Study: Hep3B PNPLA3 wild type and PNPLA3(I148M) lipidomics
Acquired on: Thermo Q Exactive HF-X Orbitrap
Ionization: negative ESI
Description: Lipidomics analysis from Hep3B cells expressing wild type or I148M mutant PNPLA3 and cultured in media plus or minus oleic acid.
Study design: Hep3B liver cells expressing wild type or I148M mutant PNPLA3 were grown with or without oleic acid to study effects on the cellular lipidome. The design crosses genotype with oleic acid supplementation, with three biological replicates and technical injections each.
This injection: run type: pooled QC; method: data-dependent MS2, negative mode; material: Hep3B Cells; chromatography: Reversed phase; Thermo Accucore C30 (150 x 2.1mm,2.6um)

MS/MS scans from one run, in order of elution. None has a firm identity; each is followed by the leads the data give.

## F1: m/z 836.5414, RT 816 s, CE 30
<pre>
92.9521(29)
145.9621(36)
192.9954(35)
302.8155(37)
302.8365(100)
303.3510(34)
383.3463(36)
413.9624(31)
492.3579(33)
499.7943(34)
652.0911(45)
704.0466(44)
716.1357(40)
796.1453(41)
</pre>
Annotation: Ion formula C44H80NNaO10P-; adduct and structure open. Another ion of the same compound would help confirm this. Some main peaks are unassigned, so the spectrum may be mixed.

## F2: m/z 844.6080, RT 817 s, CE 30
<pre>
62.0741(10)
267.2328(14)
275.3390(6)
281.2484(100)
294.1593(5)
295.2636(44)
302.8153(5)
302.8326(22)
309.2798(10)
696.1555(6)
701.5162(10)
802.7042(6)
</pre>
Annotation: C46H87NO10P-; most likely C45H86NO8P as [M+HCOO]-. No structure assigned.
Peak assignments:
309.2798 = C20H37O2-
295.2636 = C19H35O2-
281.2484 = C18H33O2-
267.2328 = C17H31O2-

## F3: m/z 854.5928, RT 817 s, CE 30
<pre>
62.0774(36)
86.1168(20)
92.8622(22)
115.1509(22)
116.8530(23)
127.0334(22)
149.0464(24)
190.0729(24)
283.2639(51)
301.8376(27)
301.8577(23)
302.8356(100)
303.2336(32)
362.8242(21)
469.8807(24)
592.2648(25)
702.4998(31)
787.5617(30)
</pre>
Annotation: Best ion formula, uncertain: C47H85NO10P-. This scan alone may not settle the call. Some main peaks are unassigned, so the spectrum may be mixed.

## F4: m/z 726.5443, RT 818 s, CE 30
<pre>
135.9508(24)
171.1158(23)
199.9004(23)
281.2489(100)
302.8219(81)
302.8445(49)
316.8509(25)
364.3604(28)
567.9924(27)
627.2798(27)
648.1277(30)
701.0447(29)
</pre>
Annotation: C41H77NO7P-; most likely C41H78NO7P as [M-H]-. No structure assigned. Some main peaks are unassigned, so the spectrum may be mixed.

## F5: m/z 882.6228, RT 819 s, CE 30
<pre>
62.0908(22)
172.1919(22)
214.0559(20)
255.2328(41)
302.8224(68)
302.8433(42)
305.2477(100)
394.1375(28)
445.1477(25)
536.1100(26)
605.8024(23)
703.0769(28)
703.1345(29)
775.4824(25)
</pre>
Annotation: Best ion formula, uncertain: C49H89NO10P-. Some main peaks are unassigned, so the spectrum may be mixed.

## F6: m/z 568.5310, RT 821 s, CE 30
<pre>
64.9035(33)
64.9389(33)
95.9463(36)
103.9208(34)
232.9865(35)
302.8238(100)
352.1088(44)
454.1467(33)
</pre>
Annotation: Likely inorganic or metal-containing ion.

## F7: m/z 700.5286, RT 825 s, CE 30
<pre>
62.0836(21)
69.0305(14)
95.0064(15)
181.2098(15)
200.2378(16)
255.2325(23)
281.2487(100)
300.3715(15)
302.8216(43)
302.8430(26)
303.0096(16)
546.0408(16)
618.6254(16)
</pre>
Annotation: C39H75NO7P-; most likely C39H76NO7P as [M-H]-. No structure assigned.

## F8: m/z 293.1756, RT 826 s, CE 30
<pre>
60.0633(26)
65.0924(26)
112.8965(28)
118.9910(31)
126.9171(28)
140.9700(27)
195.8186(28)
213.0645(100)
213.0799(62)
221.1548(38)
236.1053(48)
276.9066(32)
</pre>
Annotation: Best ion formula, uncertain: C17H25O4-. Some main peaks are unassigned, so the spectrum may be mixed.
